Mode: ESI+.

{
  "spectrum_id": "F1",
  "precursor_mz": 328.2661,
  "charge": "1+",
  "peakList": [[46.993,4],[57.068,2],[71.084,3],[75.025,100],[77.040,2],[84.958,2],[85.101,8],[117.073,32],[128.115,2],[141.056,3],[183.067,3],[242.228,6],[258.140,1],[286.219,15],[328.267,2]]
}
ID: Losses from the precursor: C3H6 to 286.219. Fragments with one fitting formula: 85.101 C6H13+. Candidate ion formulas, none certain: C19H38NOS+ 0.26. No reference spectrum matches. Retention 5.9 min.

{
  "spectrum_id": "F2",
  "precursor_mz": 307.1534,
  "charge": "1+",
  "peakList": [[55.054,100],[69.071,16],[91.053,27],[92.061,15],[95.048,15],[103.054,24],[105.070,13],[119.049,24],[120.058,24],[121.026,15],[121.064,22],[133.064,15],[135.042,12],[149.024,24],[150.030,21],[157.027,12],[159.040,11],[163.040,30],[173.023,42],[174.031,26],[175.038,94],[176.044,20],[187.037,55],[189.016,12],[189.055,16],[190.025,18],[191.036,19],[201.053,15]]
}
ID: Ion C17H23O5+, likely [M+H]+ of C17H22O5; structure open. (p = 0.88). Retention 6.2 min.
Annotated peaks: 190.025: C10H6O4+•; 189.055: C11H9O3+; 175.038: C10H7O3+; 174.031: C10H6O3+•; 163.040: C9H7O3+; 150.030: C8H6O3+•; 149.024: C8H5O3+; 133.064: C9H9O+; 121.064: C8H9O+; 119.049: C8H7O+; 105.070: C8H9+; 103.054: C8H7+; 92.061: C7H8+•; 69.071: C5H9+; 55.054: C4H7+
Chance of each structure for C17H22O5 [M+H]+: CCCCCCCC1CC2=CC(=O)C(C(=O)O)=C(O)C2=CO1: 0.15; other: 0.85

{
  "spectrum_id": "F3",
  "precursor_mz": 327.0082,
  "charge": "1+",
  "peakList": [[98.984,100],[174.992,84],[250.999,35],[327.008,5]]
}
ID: Tentative composition C9H19Cl3O4P+. (p = 0.80). Retention 6.4 min.
Chance of each structure for C9H18Cl3O4P [M+H]+: Tris(2-chloropropyl) phosphate, CC(Cl)COP(=O)(OCC(C)Cl)OCC(C)Cl: 0.39; Tris(1-chloro-2-propyl)phosphate, CC(CCl)OP(=O)(OC(C)CCl)OC(C)CCl: 0.17; bis(1-chloropropan-2-yl) 2-chloropropyl phosphate, CC(Cl)COP(=O)(OC(C)CCl)OC(C)CCl: 0.06; 1-chloropropan-2-yl bis(2-chloropropyl) phosphate, CC(Cl)COP(=O)(OCC(C)Cl)OC(C)CCl: 0.04; Tris(3-chloropropyl) phosphate, O=P(OCCCCl)(OCCCCl)OCCCCl: 0.04; other: 0.30

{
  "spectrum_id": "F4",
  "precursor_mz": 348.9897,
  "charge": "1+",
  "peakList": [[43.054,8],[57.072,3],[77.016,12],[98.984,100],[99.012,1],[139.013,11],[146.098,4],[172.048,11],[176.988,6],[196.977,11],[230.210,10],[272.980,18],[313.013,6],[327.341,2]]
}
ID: Tentative composition C9H18Cl3NaO4P+. This scan alone may not settle the call. Retention 6.5 min.

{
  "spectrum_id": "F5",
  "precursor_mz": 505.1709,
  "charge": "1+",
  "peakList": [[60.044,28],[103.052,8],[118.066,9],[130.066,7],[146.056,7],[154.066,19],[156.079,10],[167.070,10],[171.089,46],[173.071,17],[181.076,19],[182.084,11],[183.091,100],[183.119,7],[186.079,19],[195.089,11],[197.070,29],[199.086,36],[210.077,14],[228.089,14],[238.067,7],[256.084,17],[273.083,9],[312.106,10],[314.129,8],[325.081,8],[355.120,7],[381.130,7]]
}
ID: Ion C26H25N4O7+, likely [M+H]+ of C26H24N4O7; structure open. Class: Carboxylic acids and derivatives. (p = 0.88). Retention 6.5 min.
Annotated peaks: 325.081: C17H13N2O5+; 314.129: C20H16N3O+; 273.083: C9H13N4O6+; 256.084: C14H12N2O3+•; 238.067: C6H12N3O7+; 228.089: C13H12N2O2+•; 210.077: C10H12NO4+; 199.086: C12H11N2O+; 197.070: C12H9N2O+; 195.089: C10H13NO3+•; 186.079: C11H10N2O+•; 183.091: C12H11N2+; 182.084: C12H10N2+•; 181.076: C12H9N2+; 173.071: C10H9N2O+; 167.070: C9H11O3+; 156.079: C11H10N+; 154.066: C11H8N+; 146.056: C4H8N3O3+; 130.066: C9H8N+; 60.044: C2H6NO+
Chance of each structure for C26H24N4O7 [M+H]+: Tryptoquialanine B, CC(=O)OC(C)c1nc2ccccc2c(=O)n1C1CC2(OC1=O)c1ccccc1N1C(=O)C(C)N(O)C12: 0.18; CC(=O)ON1C(C)C(=O)N2c3ccccc3C3(CC(n4c(C(C)O)nc5ccccc5c4=O)C(=O)O3)C21 (in silico): 0.08; other: 0.74

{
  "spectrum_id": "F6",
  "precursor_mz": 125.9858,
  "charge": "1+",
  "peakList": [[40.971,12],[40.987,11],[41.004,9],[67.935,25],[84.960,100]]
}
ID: Reads as inorganic or metal-containing ion. This scan alone may not settle the call. (p = 0.62). Retention 6.7 min.

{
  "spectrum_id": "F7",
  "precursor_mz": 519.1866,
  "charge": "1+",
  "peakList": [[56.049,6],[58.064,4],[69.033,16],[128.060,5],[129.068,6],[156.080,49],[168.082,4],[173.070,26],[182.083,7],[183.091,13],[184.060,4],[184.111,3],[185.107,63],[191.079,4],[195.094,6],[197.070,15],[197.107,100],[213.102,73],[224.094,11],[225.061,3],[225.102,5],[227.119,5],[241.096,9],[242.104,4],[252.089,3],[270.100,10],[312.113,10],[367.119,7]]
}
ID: Likely calcium adduct ion: CaC17H39N2O11S+. (p = 0.55). Retention 6.9 min.

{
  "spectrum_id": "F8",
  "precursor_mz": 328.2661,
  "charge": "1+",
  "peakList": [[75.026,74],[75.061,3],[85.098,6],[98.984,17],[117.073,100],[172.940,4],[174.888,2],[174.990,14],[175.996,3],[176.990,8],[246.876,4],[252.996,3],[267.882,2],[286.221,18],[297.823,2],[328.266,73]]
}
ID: Losses from the precursor: C3H6 to 286.221. Candidate ion formulas, none certain: C19H38NOS+ 0.21. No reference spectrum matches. Retention 7.5 min.

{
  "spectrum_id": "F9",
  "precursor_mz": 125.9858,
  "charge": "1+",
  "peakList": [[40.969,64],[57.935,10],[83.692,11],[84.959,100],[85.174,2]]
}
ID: Reads as inorganic or metal-containing ion. This scan alone may not settle the call. (p = 0.70). Retention 7.8 min.

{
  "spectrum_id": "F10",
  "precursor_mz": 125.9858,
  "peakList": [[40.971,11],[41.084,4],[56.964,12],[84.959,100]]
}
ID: Reads as inorganic or metal-containing ion. (p = 0.80). Retention 7.9 min.

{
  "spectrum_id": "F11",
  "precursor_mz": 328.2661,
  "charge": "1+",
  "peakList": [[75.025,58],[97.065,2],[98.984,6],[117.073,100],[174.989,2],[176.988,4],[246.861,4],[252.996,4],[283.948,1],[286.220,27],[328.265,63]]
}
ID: Losses from the precursor: C3H6 to 286.220. Candidate ion formulas, none certain: C19H38NOS+ 0.28. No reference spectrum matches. Retention 7.9 min.

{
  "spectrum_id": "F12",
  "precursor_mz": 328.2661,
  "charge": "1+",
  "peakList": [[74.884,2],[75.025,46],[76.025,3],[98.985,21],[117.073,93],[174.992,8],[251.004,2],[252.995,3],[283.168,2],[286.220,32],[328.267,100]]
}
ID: Losses from the precursor: C3H6 to 286.220. Candidate ion formulas, none certain: C19H38NOS+ 0.24. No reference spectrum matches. Retention 8.6 min.

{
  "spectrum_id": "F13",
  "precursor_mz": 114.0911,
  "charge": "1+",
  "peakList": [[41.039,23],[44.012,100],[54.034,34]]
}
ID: Tentatively Caprolactam, OC1=NCCCCC1 or a related isomer (C6H11NO, [M+H]+). (p = 0.64). Retention 8.7 min.
Annotated peaks: 54.034: C3H4N+ (C3H8O lost); 44.012: CH2NO+ (C5H10 lost); 41.039: C3H5+ (C3H7NO lost)
Chance of each structure for C6H11NO [M+H]+: Caprolactam, OC1=NCCCCC1: 0.37; N-isopropylacrylamide, C=CC(=O)NC(C)C: 0.07; Pentyl isocyanate, CCCCCN=C=O: 0.03; other: 0.53

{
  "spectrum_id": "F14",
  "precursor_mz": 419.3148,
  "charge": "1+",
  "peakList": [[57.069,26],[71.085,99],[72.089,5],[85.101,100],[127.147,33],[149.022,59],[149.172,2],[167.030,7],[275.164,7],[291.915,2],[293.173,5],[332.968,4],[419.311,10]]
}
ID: Ion C26H43O4+, likely [M+H]+ of C26H42O4; structure open. Class: Benzene and substituted derivatives. (p = 0.95). Retention 10.3 min.
Annotated peaks: 419.311: C26H43O4+ precursor; 293.173: C17H25O4+; 275.164: C17H23O3+; 149.022: C8H5O3+; 127.147: C9H19+; 85.101: C6H13+; 71.085: C5H11+; 57.069: C4H9+
Chance of each structure for C26H42O4 [M+H]+: Diisononyl phthalate, CC(C)CCCCCCOC(=O)c1ccccc1C(=O)OCCCCCCC(C)C: 0.30; Bis(3,5,5-trimethylhexyl) phthalate, CC(CCOC(=O)c1ccccc1C(=O)OCCC(C)CC(C)(C)C)CC(C)(C)C: 0.05; bis(2,4-dimethylheptyl) benzene-1,2-dicarboxylate, CCCC(C)CC(C)COC(=O)c1ccccc1C(=O)OCC(C)CC(C)CCC: 0.03; other: 0.62

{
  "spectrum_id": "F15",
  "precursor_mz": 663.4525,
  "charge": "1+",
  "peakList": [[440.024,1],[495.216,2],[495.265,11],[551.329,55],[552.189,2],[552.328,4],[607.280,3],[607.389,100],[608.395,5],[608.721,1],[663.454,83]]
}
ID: [M+H]+ of C42H63O4P, probably Tris(2,4-di-tert-butylphenyl)phosphate, CC(C)(C)c1ccc(OP(=O)(Oc2ccc(C(C)(C)C)cc2C(C)(C)C)Oc2ccc(C(C)(C)C)cc2C(C)(C)C)c(C(C)(C)C)c1. Class: Organic phosphoric acids and derivatives. (p = 0.77). Retention 11.1 min.
Annotated peaks: 663.454: C42H64O4P+ precursor; 607.389: C38H56O4P+ (C4H8 lost); 551.329: C34H48O4P+; 495.265: C30H40O4P+
Chance of each structure for C42H63O4P [M+H]+: Tris(2,4-di-tert-butylphenyl)phosphate, CC(C)(C)c1ccc(OP(=O)(Oc2ccc(C(C)(C)C)cc2C(C)(C)C)Oc2ccc(C(C)(C)C)cc2C(C)(C)C)c(C(C)(C)C)c1: 0.77; other: 0.23

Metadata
Source: Penicillium atrosanguineum
Instrument: 6545 Q-TOF LC/MS
Preparation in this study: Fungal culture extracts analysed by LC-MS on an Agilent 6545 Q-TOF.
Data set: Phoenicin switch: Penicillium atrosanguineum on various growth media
